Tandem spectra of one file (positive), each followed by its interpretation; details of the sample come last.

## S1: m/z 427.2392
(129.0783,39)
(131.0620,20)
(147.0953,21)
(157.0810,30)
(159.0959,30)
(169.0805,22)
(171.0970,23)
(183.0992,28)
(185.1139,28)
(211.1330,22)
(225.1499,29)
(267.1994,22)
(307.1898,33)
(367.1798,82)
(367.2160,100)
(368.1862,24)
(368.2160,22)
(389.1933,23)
Formula: undetermined. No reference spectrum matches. tR 317 s.

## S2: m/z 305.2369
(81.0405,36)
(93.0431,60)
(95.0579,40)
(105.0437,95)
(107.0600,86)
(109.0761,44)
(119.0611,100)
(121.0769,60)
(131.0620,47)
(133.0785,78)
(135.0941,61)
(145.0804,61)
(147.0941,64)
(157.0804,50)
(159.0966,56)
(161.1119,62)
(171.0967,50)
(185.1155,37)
Formula: undetermined. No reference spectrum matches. tR 307 s.

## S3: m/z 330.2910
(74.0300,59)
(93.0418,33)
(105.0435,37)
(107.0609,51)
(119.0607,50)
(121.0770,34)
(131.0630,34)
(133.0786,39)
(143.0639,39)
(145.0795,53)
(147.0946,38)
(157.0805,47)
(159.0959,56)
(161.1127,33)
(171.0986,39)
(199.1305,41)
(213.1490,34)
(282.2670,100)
Fragments with one fitting formula: 119.0607 C7H7N2+, 107.0609 C6H7N2+. Formula: undetermined. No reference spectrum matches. tR 311 s.

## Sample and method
Organism or sample type: Sarcophyton glaucum
Instrument: maXis
Preparation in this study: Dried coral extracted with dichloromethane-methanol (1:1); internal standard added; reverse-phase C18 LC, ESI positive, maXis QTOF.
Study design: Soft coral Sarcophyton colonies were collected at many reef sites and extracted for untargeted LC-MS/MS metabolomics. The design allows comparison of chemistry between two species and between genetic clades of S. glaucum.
Material: soft coral tissue, dried
Extract: dichloromethane-methanol (1:1)
Genotype: clade D
Latitude and longitude as deposited: 7.18 N, 134.36 E
Method: C18 reverse phase, ESI positive, maXis
Data set: Sarcophyton coral samples from Palau
Tags: coral
